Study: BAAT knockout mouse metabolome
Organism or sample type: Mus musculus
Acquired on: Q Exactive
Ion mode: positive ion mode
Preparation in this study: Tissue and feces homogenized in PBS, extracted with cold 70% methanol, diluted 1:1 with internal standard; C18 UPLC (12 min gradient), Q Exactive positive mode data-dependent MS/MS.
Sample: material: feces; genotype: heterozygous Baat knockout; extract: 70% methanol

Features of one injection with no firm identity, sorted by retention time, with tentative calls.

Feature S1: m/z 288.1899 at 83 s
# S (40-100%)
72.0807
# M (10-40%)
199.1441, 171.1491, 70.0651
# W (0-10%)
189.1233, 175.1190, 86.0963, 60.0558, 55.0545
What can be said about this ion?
Low-mass fragments fit 171.1491 C9H19N2O+, 86.0963 C5H12N+, 72.0807 C4H10N+, 70.0651 C4H8N+, 55.0545 C4H7+. Commonly read as 70.0651 (proline immonium), though other structures fit. No confident formula. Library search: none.

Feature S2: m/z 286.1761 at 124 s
# S (40-100%)
116.0707 [C5H10NO2+], 70.0651 [C4H8N+]
# M (10-40%)
286.1758 [C13H24N3O4+ precursor], 215.1385 [C10H19N2O3+], 169.0972 [C8H13N2O2+], 141.1025 [C7H13N2O+], 72.0807 [C4H10N+]
# W (0-10%)
187.1080 [C8H15N2O3+], 171.1127 [C8H15N2O2+], 143.1180 [C7H15N2O+], 86.0963 [C5H12N+], 84.0807 [C5H10N+]
Which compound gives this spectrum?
Tentatively Ala-Pro-Val, CC(N)C(=O)N1CCCC1C(=O)NC(C(=O)O)C(C)C or a related isomer (C13H23N3O4, [M+H]+). Estimated probability 0.61.
Ranked candidates for C13H23N3O4 [M+H]+: 61% Ala-Pro-Val, CC(N)C(=O)N1CCCC1C(=O)NC(C(=O)O)C(C)C; 39% something else

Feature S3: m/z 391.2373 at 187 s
# S (40-100%)
129.1022 [C6H13N2O+], 84.0808 [C5H10N+]
# M (10-40%)
391.2365 [C17H35N4O4S+ precursor], 86.0964 [C5H12N+]
# W (0-10%)
263.1404, 242.1866 [C12H24N3O2+], 149.0239 [C8H5O3+], 84.0445 [C4H6NO+], 70.0652 [C4H8N+], 56.0497 [C3H6N+]
Which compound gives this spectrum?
Tentatively Leu-Lys-Met, CSCCC(NC(=O)C(CCCCN)NC(=O)C(N)CC(C)C)C(=O)O or a related isomer (C17H34N4O4S, [M+H]+). Class: Polypeptides. Estimated probability 0.51.

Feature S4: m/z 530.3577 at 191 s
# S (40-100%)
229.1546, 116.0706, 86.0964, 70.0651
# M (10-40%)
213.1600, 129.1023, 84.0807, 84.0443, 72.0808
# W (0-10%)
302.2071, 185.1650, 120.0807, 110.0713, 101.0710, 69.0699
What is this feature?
Low-mass fragments fit 129.1023 C6H13N2O+, 120.0807 C8H10N+, 116.0706 C5H10NO2+, 110.0713 C5H8N3+, 86.0964 C5H12N+, 84.0807 C5H10N+, 84.0443 C4H6NO+, 72.0808 C4H10N+, 70.0651 C4H8N+, 69.0699 C5H9+. Commonly read as 86.0964 (leucine or isoleucine immonium), 84.0807 (lysine or pipecolate immonium), 70.0651 (proline immonium), though other structures fit. Candidate ion formulas, none certain: C30H48N3O5+ (98% of fragment height). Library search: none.

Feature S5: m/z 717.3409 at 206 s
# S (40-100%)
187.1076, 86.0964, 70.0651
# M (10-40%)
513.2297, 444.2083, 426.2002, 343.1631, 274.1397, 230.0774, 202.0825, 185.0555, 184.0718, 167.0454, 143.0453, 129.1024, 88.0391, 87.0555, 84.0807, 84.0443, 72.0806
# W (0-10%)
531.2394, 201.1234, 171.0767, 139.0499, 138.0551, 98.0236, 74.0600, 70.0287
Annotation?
Low-mass fragments fit 171.0767 C7H11N2O3+, 143.0453 C5H7N2O3+, 139.0499 C6H7N2O2+, 138.0551 C7H8NO2+, 129.1024 C6H13N2O+, 98.0236 C4H4NO2+, 88.0391 C3H6NO2+, 87.0555 C3H7N2O+, 86.0964 C5H12N+, 84.0807 C5H10N+, 84.0443 C4H6NO+, 74.0600 C3H8NO+, 72.0806 C4H10N+, 70.0651 C4H8N+, 70.0287 C3H4NO+. Commonly read as 84.0807 (lysine or pipecolate immonium), 70.0651 (proline immonium), though other structures fit. Candidate ion formulas, none certain: C28H53N4O17+ (97% of fragment height). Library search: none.

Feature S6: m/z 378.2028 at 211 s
# S (40-100%)
70.0651 [C4H8N+]
# M (10-40%)
378.2055 [C19H28N3O5+ precursor], 215.1391 [C10H19N2O3+], 136.0757 [C8H10NO+]
# W (0-10%)
261.1237 [C14H17N2O3+], 233.1284 [C13H17N2O2+], 231.0973 [C9H15N2O5+], 120.0806 [C8H10N+], 86.0964 [C5H12N+], 72.0807 [C4H10N+]
Which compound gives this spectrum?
Tentatively Tyr-Pro-Val, CC(C)C(NC(=O)C1CCCN1C(=O)C(N)Cc1ccc(O)cc1)C(=O)O or a related isomer (C19H27N3O5, [M+H]+). Class: Carboxylic acids and derivatives. Estimated probability 0.69.
Ranked candidates for C19H27N3O5 [M+H]+: 69% Tyr-Pro-Val, CC(C)C(NC(=O)C1CCCN1C(=O)C(N)Cc1ccc(O)cc1)C(=O)O; 31% something else

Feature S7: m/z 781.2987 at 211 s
# S (40-100%)
210.0760 [C10H12NO4+], 168.0656 [C8H10NO3+], 150.0551 [C8H8NO2+], 126.0550 [C6H8NO2+], 110.0714 [C5H8N3+], 84.0444 [C4H6NO+], 70.0652 [C4H8N+]
# M (10-40%)
438.2183, 437.2141 [C18H33N2O10+], 291.1187 [C11H19N2O7+], 246.0962 [C10H16NO6+], 228.0867 [C10H14NO5+], 148.0602 [C5H10NO4+], 138.0550 [C7H8NO2+], 129.1020 [C6H13N2O+], 109.0284 [C6H5O2+], 108.0444 [C6H6NO+], 98.0601 [C5H8NO+], 86.0963 [C5H12N+], 84.0807 [C5H10N+], 81.0336 [C5H5O+], 74.0598 [C3H8NO+], 72.0808 [C4H10N+]
# W (0-10%)
235.1189 [C11H15N4O2+], 209.0919 [C10H13N2O3+], 102.0549 [C4H8NO2+], 56.0497 [C3H6N+], 53.0388 [C4H5+]
Annotation?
Ion formula probably C31H49N4O19+. Estimated probability 0.84.

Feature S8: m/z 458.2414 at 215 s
# S (40-100%)
129.1022 [C6H13N2O+], 86.0964 [C5H12N+], 84.0808 [C5H10N+], 72.0808 [C4H10N+], 70.0651 [C4H8N+]
# M (10-40%)
183.1487 [C10H19N2O+], 118.0863 [C5H12NO2+], 102.0550 [C4H8NO2+], 87.0552 [C3H7N2O+], 84.0444 [C4H6NO+]
# W (0-10%)
443.2501, 327.2389 [C16H31N4O3+], 244.0932 [C9H14N3O5+], 231.1707 [C11H23N2O3+], 229.1545 [C11H21N2O3+], 228.1709 [C11H22N3O2+], 213.0865 [C9H13N2O4+], 101.1074 [C5H13N2+], 88.0395 [C3H6NO2+], 74.0601 [C3H8NO+], 56.0497 [C3H6N+], 55.0545 [C4H7+]
Annotation?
Ion formula probably C20H36N5O5S+. This ion alone may not settle the call. Estimated probability 0.65.

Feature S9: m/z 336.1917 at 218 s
# S (40-100%)
120.0807 [C8H10N+], 86.0963 [C5H12N+]
# M (10-40%)
261.1594 [C15H21N2O2+], 233.1646 [C14H21N2O+], 223.1076 [C11H15N2O3+]
# W (0-10%)
69.0699 [C5H9+]
Best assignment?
Tentatively Leu-Phe-Gly, CC(C)CC(N)C(=O)NC(Cc1ccccc1)C(=O)NCC(=O)O or a related isomer (C17H25N3O4, [M+H]+). Estimated probability 0.52.
Ranked candidates for C17H25N3O4 [M+H]+: 38% Leu-Phe-Gly, CC(C)CC(N)C(=O)NC(Cc1ccccc1)C(=O)NCC(=O)O; 7% Ile-Phe-Gly, CCC(C)C(N)C(=O)NC(Cc1ccccc1)C(=O)NCC(=O)O; 55% something else

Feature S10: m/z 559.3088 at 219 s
# S (40-100%)
86.0964 [C5H12N+], 84.0807 [C5H10N+]
# M (10-40%)
215.1386 [C10H19N2O3+], 129.1023 [C6H13N2O+], 102.0550 [C4H8NO2+], 84.0444 [C4H6NO+], 72.0808 [C4H10N+], 70.0652 [C4H8N+]
# W (0-10%)
428.2137 [C18H30N5O7+], 357.1768 [C15H25N4O6+], 317.1816 [C13H25N4O5+], 243.1336 [C11H19N2O4+], 186.0876 [C7H12N3O3+], 158.0925 [C6H12N3O2+], 141.0661 [C6H9N2O2+], 136.0759 [C8H10NO+], 120.0809 [C8H10N+], 87.0551 [C3H7N2O+], 69.0699 [C5H9+], 56.0497 [C3H6N+]
Annotation?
Likely formula C24H42N6O9 ([M+H]+, ion C24H43N6O9+). Estimated probability 0.76.

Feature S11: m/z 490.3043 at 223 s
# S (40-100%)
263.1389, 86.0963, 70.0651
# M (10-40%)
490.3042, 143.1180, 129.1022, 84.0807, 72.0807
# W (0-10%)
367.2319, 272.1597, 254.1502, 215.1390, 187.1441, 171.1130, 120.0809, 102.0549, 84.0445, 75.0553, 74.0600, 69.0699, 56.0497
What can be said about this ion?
Low-mass fragments fit 171.1130 C8H15N2O2+, 143.1180 C7H15N2O+, 129.1022 C6H13N2O+, 120.0809 C8H10N+, 86.0963 C5H12N+, 84.0807 C5H10N+, 84.0445 C4H6NO+, 74.0600 C3H8NO+, 72.0807 C4H10N+, 70.0651 C4H8N+, 69.0699 C5H9+. Commonly read as 86.0963 (leucine or isoleucine immonium), 84.0807 (lysine or pipecolate immonium), 70.0651 (proline immonium), though other structures fit. No confident formula. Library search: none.

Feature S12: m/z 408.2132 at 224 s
# S (40-100%)
129.1022 [C6H13N2O+], 120.0808 [C8H10N+], 86.0964 [C5H12N+], 84.0807 [C5H10N+]
# M (10-40%)
261.1607, 233.1648 [C14H21N2O+], 85.0841
# W (0-10%)
295.1288 [C14H19N2O5+], 242.1864 [C12H24N3O2+], 197.1649 [C11H21N2O+], 148.0607 [C5H10NO4+], 130.1061, 101.1074 [C5H13N2+], 72.0809 [C4H10N+], 70.0652 [C4H8N+]
Which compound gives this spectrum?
Tentatively Leu-Phe-Glu, CC(C)CC(N)C(=O)NC(Cc1ccccc1)C(=O)NC(CCC(=O)O)C(=O)O or a related isomer (C20H29N3O6, [M+H]+). Class: Polypeptides. Estimated probability 0.52.
Ranked candidates for C20H29N3O6 [M+H]+: 17% Ile-Phe-Glu, CCC(C)C(N)C(=O)NC(Cc1ccccc1)C(=O)NC(CCC(=O)O)C(=O)O; 12% Leu-Phe-Glu, CC(C)CC(N)C(=O)NC(Cc1ccccc1)C(=O)NC(CCC(=O)O)C(=O)O; 71% something else

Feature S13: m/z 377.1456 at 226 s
# S (40-100%)
377.1451 [C17H21N4O6+ precursor], 243.0875 [C12H11N4O2+ from *n1c2nc(=O)[nH]c(=O)c-2nc2cc(C)c(C)cc21]
# M (10-40%)
216.0765 [C11H10N3O2+], 172.0870 [C10H10N3+], 104.0528, 86.0964 [C5H12N+], 69.0336 [C4H5O+]
# W (0-10%)
359.1343 [C17H19N4O5+], 200.0812 [C11H10N3O+], 198.0666 [C11H8N3O+], 110.0712 [C5H8N3+], 99.0439 [C5H7O2+], 84.0808 [C5H10N+], 81.0334 [C5H5O+], 72.0807 [C4H10N+], 71.0492 [C4H7O+], 70.0652 [C4H8N+], 61.0286 [C2H5O2+], 61.0108, 57.0337 [C3H5O+], 56.0497 [C3H6N+]
What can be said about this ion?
[M+H]+ of C17H20N4O6, probably Riboflavin, Cc1cc2nc3c(=O)[nH]c(=O)nc-3n(CC(O)C(O)C(O)CO)c2cc1C. Estimated probability 0.87.
Ranked candidates for C17H20N4O6 [M+H]+: 87% Riboflavin, Cc1cc2nc3c(=O)[nH]c(=O)nc-3n(CC(O)C(O)C(O)CO)c2cc1C; 13% something else

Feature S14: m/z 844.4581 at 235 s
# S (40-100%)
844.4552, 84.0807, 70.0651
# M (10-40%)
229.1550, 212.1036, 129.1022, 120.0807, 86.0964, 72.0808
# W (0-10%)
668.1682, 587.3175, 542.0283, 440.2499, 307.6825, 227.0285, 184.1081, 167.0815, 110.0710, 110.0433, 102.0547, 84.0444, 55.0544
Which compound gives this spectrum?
Low-mass fragments fit 167.0815 C8H11N2O2+, 129.1022 C6H13N2O+, 120.0807 C8H10N+, 110.0710 C5H8N3+, 102.0547 C4H8NO2+, 86.0964 C5H12N+, 84.0807 C5H10N+, 84.0444 C4H6NO+, 72.0808 C4H10N+, 70.0651 C4H8N+. Commonly read as 86.0964 (leucine or isoleucine immonium), 84.0807 (lysine or pipecolate immonium), 70.0651 (proline immonium), though other structures fit. No confident formula. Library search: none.

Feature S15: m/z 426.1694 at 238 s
# S (40-100%)
261.0903, 233.0954, 120.0807 [C8H10N+], 104.0528 [C4H10NS+], 61.0107 [C2H5S+], 56.0497 [C3H6N+]
# M (10-40%)
277.1183 [C14H17N2O4+], 188.0738 [C8H14NO2S+], 170.0635 [C8H12NOS+], 166.0861 [C9H12NO2+], 136.0758 [C8H10NO+], 122.0601 [C7H8NO+], 102.0552 [C4H8NO2+], 86.0964 [C5H12N+], 84.0443 [C4H6NO+], 70.0652 [C4H8N+]
# W (0-10%)
295.1285 [C14H19N2O5+], 261.1169, 231.1116, 167.0814 [C8H11N2O2+], 140.0704 [C7H10NO2+], 87.0440 [C4H7O2+], 84.0808 [C5H10N+], 72.0809 [C4H10N+]
Which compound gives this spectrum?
Tentatively Met-Glu-Phe, CSCCC(N)C(=O)NC(CCC(=O)O)C(=O)NC(Cc1ccccc1)C(=O)O or a related isomer (C19H27N3O6S, [M+H]+). Estimated probability 0.58.
Ranked candidates for C19H27N3O6S [M+H]+: 58% Met-Glu-Phe, CSCCC(N)C(=O)NC(CCC(=O)O)C(=O)NC(Cc1ccccc1)C(=O)O; 42% something else
